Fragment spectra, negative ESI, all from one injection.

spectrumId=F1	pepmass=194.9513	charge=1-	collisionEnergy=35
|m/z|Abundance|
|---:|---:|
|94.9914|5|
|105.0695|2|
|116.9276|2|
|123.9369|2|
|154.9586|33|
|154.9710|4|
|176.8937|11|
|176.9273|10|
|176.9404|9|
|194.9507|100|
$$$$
Likely inorganic or metal-containing ion. RT 19.1 min.

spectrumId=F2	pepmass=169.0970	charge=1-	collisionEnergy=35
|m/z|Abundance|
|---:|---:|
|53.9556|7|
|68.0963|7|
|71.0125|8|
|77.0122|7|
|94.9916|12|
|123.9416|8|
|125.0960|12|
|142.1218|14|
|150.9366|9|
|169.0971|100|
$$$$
Ion formula C8H13N2O2-; adduct and structure open. This scan alone may not settle the call. RT 19.2 min.

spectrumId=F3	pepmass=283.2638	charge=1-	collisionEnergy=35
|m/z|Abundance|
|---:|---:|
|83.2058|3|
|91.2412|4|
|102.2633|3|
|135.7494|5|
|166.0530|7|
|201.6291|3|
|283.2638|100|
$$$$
Ion formula C18H35O2-; adduct and structure open. This scan alone may not settle the call. RT 19.2 min.

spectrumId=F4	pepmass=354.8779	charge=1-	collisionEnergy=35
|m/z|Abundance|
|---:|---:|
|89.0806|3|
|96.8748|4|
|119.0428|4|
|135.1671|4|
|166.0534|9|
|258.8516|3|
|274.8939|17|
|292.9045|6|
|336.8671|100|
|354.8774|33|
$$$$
Likely inorganic or metal-containing ion. RT 19.2 min.

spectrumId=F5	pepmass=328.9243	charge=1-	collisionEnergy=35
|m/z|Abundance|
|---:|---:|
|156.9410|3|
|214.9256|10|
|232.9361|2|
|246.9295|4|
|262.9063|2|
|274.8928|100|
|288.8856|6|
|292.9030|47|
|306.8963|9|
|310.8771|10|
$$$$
Likely inorganic or metal-containing ion. RT 19.2 min.

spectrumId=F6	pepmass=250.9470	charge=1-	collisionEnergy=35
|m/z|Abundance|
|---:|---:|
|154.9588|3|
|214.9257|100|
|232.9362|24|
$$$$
Likely inorganic or metal-containing ion. RT 19.3 min.

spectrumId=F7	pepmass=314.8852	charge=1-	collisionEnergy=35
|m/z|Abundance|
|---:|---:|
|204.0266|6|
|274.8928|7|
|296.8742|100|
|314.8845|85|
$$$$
Likely inorganic or metal-containing ion. This scan alone may not settle the call. RT 19.3 min.

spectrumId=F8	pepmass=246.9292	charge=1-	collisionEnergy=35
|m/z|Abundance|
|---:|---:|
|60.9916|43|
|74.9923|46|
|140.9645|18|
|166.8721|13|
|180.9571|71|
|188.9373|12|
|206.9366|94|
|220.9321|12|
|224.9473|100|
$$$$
Likely inorganic or metal-containing ion. RT 19.4 min.

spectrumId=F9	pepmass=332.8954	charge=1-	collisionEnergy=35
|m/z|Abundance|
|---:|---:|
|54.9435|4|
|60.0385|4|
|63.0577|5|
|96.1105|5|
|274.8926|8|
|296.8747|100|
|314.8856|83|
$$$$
Likely inorganic or metal-containing ion. RT 19.4 min.

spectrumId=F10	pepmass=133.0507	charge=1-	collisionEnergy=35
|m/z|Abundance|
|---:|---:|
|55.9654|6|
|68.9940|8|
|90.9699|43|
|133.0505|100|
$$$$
Tentative composition C5H9O4-. This scan alone may not settle the call. RT 19.4 min.

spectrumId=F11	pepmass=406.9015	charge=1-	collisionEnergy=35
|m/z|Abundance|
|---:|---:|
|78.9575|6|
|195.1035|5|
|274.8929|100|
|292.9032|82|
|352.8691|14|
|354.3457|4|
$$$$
Likely inorganic or metal-containing ion. RT 19.4 min.

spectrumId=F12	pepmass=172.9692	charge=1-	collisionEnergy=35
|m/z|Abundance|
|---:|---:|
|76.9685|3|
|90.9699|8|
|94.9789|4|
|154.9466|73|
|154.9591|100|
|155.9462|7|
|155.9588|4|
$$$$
Likely inorganic or metal-containing ion. The spectrum may be mixed. RT 19.5 min.

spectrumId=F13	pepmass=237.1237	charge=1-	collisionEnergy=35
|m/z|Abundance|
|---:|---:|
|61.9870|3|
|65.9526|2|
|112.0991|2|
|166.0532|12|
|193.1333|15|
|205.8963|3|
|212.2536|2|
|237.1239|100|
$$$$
Tentative composition C12H17N2O3-. This scan alone may not settle the call. RT 19.5 min.

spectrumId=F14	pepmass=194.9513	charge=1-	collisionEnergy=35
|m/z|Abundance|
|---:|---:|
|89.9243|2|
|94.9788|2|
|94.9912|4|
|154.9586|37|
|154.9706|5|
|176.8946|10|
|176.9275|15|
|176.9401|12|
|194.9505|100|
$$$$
Likely inorganic or metal-containing ion. RT 19.6 min.

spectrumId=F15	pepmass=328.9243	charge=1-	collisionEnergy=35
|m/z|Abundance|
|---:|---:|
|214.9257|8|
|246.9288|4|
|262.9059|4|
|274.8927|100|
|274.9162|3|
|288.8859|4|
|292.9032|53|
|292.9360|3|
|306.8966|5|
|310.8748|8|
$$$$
Likely inorganic or metal-containing ion. RT 19.6 min.

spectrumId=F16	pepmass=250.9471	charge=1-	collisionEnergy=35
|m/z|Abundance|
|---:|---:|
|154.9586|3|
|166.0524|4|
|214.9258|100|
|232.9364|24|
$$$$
Likely inorganic or metal-containing ion. RT 19.7 min.

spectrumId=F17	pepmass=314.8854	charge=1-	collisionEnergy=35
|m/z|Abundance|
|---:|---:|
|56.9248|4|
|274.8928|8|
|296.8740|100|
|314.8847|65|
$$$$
Likely inorganic or metal-containing ion. This scan alone may not settle the call. RT 19.7 min.

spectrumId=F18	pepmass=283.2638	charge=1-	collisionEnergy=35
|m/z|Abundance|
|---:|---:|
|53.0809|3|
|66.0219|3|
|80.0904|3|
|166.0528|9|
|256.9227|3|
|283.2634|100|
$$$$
Ion formula C18H35O2-; adduct and structure open. RT 19.7 min.

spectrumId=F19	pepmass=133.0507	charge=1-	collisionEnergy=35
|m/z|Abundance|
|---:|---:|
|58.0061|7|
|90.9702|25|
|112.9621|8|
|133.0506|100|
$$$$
Tentative composition C5H9O4-. RT 19.8 min.

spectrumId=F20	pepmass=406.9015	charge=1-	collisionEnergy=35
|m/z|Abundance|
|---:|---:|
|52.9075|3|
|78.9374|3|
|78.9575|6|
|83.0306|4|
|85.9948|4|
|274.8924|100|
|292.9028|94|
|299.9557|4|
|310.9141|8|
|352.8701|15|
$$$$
Likely inorganic or metal-containing ion. RT 19.8 min.

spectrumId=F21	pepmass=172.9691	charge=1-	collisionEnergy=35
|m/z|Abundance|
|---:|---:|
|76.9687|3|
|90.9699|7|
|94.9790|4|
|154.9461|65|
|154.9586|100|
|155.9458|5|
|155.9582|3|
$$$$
Likely inorganic or metal-containing ion. RT 19.9 min.

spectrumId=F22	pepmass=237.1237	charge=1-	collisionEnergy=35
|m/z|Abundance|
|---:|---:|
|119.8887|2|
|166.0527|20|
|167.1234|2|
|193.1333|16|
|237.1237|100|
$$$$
Tentative composition C12H17N2O3-. RT 19.9 min.

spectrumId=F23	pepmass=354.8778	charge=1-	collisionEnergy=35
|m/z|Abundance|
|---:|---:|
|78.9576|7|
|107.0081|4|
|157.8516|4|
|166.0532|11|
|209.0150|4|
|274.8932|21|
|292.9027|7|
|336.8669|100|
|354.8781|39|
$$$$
Likely inorganic or metal-containing ion. RT 20.0 min.

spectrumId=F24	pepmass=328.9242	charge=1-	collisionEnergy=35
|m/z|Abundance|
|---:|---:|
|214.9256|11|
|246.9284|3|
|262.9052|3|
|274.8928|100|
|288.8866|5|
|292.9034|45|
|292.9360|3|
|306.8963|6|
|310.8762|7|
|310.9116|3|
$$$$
Likely inorganic or metal-containing ion. RT 20.1 min.

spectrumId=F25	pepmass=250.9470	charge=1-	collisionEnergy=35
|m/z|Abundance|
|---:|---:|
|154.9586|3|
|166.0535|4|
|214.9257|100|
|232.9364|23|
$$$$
Likely inorganic or metal-containing ion. RT 20.1 min.

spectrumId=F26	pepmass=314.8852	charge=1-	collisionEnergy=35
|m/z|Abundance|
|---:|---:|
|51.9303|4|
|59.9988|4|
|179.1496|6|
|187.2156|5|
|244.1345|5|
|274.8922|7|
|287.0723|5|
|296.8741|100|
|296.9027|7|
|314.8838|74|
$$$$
Likely inorganic or metal-containing ion. This scan alone may not settle the call. RT 20.1 min.

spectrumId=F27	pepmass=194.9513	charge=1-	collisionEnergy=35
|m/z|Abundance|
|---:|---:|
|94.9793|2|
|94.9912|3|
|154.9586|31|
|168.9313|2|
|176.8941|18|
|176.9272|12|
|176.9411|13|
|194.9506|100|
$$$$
Likely inorganic or metal-containing ion. RT 20.2 min.

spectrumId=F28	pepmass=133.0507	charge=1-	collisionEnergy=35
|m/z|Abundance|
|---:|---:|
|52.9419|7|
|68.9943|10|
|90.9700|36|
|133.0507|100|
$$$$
Tentative composition C5H9O4-. RT 20.2 min.

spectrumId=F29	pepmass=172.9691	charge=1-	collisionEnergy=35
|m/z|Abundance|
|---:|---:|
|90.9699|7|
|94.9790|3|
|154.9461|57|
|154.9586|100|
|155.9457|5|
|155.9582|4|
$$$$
Likely inorganic or metal-containing ion. RT 20.3 min.

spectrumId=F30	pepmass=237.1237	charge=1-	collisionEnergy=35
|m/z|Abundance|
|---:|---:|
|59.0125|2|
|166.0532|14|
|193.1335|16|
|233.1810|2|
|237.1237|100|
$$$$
Tentative composition C12H17N2O3-. This scan alone may not settle the call. RT 20.3 min.

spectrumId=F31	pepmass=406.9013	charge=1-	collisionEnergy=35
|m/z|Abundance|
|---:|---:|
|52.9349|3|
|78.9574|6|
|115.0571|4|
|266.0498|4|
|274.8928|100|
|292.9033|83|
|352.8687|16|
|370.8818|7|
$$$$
Likely inorganic or metal-containing ion. RT 20.3 min.

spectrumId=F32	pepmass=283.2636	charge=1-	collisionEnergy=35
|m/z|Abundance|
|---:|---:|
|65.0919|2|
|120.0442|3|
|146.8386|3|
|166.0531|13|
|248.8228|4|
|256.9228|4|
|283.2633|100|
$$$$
Tentative composition C18H35O2-. RT 20.3 min.

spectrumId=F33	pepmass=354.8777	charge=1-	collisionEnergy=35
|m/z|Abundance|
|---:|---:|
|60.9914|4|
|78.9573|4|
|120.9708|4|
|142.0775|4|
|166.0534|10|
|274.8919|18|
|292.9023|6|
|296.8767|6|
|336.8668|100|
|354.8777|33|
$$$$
Likely inorganic or metal-containing ion. RT 20.4 min.

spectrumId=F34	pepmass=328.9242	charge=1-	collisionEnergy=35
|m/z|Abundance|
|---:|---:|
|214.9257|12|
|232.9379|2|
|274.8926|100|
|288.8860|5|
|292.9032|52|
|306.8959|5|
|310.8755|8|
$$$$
Likely inorganic or metal-containing ion. RT 20.5 min.

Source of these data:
Sample origin: Mus musculus
Acquired on: Thermo Q Exactive Orbitrap
Preparation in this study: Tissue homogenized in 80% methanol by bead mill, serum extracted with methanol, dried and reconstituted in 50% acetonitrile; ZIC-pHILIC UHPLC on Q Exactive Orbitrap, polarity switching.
Genotype: wild type dam
Material: fetal brain
Treatment: 13C-glucose infusion of dam for 3 hours
Time: embryonic day 15
Health: normal pregnancy (euglycemic)
Study: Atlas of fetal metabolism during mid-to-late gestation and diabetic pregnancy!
